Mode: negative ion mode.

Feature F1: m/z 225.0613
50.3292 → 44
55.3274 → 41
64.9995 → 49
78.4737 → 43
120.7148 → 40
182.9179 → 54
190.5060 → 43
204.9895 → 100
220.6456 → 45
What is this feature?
Ion formula C7H13O8-; adduct and structure open. This scan alone may not settle the call. Much of the strong signal is not assigned to this ion. Retention 8.5 min. Collision energy 30.

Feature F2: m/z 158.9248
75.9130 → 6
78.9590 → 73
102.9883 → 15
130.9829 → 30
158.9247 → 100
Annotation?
Likely inorganic or metal-containing ion. (p = 0.80). Retention 8.7 min. Collision energy 30.

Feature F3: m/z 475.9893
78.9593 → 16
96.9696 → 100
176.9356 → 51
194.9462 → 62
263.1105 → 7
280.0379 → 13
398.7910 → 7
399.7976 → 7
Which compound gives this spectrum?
Likely inorganic or metal-containing ion. (p = 0.80). Retention 8.6 min. Collision energy 30.

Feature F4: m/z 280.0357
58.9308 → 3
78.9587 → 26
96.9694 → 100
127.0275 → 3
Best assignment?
Likely inorganic or metal-containing ion. (p = 0.65). Retention 8.5 min. Collision energy 30.

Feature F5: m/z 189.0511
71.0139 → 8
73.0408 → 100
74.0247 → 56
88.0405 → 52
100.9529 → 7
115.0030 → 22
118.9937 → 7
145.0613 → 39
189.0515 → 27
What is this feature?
Precursor loses CO2 to 145.0613. [M-H]- of C6H10N2O5; probably Glycyl-dl-aspartic acid, NCC(=O)NC(CC(=O)O)C(=O)O or a near isomer. (p = 0.74). Retention 8.5 min. Collision energy 30.
Possible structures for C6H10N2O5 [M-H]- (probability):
  Glycyl-dl-aspartic acid, NCC(=O)NC(CC(=O)O)C(=O)O (0.74)
  other (0.26)

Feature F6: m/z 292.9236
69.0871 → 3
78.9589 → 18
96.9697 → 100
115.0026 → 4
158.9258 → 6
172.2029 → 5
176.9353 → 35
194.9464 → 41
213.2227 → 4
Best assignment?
Likely inorganic or metal-containing ion. (p = 0.80). Retention 8.6 min. Collision energy 30.

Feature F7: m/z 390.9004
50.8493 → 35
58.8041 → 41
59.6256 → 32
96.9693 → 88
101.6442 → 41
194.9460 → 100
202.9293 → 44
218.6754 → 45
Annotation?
Likely inorganic or metal-containing ion. This scan alone may not settle the call. (p = 0.78). Retention 8.6 min. Collision energy 30.

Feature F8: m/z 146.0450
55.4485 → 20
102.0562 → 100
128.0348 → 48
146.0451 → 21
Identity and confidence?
Precursor loses H2O to 128.0348. [M-H]- of C5H9NO4: glutamic acid, NC(CCC(=O)O)C(=O)O. (p = 0.96). Retention 8.5 min. Collision energy 30.
Possible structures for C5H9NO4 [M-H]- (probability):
  glutamic acid, NC(CCC(=O)O)C(=O)O (0.96)
  other (0.04)

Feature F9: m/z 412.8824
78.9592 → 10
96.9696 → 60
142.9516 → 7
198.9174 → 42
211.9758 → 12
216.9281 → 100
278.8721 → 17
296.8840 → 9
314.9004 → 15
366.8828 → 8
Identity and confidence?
Likely inorganic or metal-containing ion. (p = 0.80). Retention 8.6 min. Collision energy 30.

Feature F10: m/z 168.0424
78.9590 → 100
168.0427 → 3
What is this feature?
Ion formula C4H11NO4P-; adduct and structure open. This ion alone may not settle the call. (p = 0.94). Retention 8.5 min. Collision energy 30.

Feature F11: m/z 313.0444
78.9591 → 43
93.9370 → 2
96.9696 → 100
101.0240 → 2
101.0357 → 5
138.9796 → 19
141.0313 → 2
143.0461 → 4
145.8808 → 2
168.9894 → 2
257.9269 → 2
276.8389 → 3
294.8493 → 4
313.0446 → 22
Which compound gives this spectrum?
[M-H]- of C8H15N2O9P; best candidate, uncertain: Phosphoribosyl-N-formylglycineamide, O=CNCC(=O)NC1OC(COP(=O)(O)O)C(O)C1O. (p = 0.67). Retention 8.7 min. Collision energy 30.
Possible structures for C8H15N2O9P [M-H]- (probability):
  Phosphoribosyl-N-formylglycineamide, O=CNCC(=O)NC1OC(COP(=O)(O)O)C(O)C1O (0.67)
  O=CNCC(=O)NC1OCC(O)C(O)C1OP(=O)(O)O (0.03)
  other (0.30)

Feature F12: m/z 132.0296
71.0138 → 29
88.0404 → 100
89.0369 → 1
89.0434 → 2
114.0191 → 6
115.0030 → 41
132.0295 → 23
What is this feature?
Precursor loses NH3 to 115.0030, CO2 to 88.0404. [M-H]- of C4H7NO4; probably Aspartic acid, NC(CC(=O)O)C(=O)O or a near isomer. (p = 0.83). Retention 8.5 min. Collision energy 30.
Possible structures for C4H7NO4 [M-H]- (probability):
  Aspartic acid, NC(CC(=O)O)C(=O)O (0.45)
  other (0.55)

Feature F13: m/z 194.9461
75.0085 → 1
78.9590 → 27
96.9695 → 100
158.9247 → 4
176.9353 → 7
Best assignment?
Likely inorganic or metal-containing ion. (p = 0.80). Retention 8.6 min. Collision energy 30.

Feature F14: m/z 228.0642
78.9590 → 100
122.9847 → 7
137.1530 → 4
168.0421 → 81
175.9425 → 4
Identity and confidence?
Precursor loses C2H4O2 to 168.0421. Likely Phosphocholine, C[N+](C)(C)CCOP(=O)([O-])O (C5H14NO4P, [M+HCOO]-). (p = 0.88). Retention 8.5 min. Collision energy 30.
Possible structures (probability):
  Phosphocholine, C[N+](C)(C)CCOP(=O)([O-])O as [M+HCOO]- (0.88)
  Demanyl phosphate, CN(C)CCOP(=O)(O)O as [M+CH3COO]- (0.03)
  other (0.09)

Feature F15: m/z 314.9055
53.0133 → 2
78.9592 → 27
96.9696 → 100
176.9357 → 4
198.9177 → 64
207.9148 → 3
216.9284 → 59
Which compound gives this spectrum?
Likely inorganic or metal-containing ion. (p = 0.80). Retention 8.7 min. Collision energy 30.

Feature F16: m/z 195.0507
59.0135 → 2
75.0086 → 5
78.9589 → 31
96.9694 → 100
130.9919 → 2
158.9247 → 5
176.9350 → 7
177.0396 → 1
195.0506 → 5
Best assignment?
Tentative composition C6H11O7-. Much of the strong signal is not assigned to this ion. The spectrum may be mixed. Retention 8.7 min. Collision energy 30.

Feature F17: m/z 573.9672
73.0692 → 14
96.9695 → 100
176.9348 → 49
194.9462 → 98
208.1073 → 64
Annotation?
Likely inorganic or metal-containing ion. (p = 0.65). Retention 8.6 min. Collision energy 30.

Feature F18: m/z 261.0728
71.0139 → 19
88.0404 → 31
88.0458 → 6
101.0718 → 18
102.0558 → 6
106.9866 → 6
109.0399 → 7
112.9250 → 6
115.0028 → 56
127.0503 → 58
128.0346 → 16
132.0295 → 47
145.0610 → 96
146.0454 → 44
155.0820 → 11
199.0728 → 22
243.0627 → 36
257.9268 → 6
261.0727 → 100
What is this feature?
Precursor loses H2O to 243.0627, C5H7NO3 to 132.0295. Tentatively NC(CCC(=O)O)C(=O)NC(CC(=O)O)C(=O)O or a related isomer (C9H14N2O7, [M-H]-). (p = 0.61). Retention 8.6 min. Collision energy 30.
Possible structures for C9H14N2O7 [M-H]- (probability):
  NC(CCC(=O)O)C(=O)NC(CC(=O)O)C(=O)O (0.61)
  Glutamylaspartate, NC(CCC(=O)NC(CC(=O)O)C(=O)O)C(=O)O (0.16)
  other (0.23)

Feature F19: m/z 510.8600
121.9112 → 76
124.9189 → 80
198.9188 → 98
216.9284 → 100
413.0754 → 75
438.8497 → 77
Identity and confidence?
Likely inorganic or metal-containing ion. (p = 0.65). Retention 8.6 min. Collision energy 30.

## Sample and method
Acquired on: Thermo Q Exactive HF hybrid Orbitrap
Study design: HEK293T cells transfected with GFP or SCCPDH-Myc were treated with DMSO or the CF corrector VX-445 to probe the off-target SCCPDH. Untargeted metabolomics tests whether SCCPDH overexpression alters amino acid metabolism and whether VX-445 gives opposite changes.
Run type: pooled QC
Sample: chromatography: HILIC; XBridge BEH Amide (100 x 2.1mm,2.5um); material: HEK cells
Study: Photoaffinity ligand of Cystic Fibrosis corrector VX-445 identifies SCCPDH as an off-target
Accession: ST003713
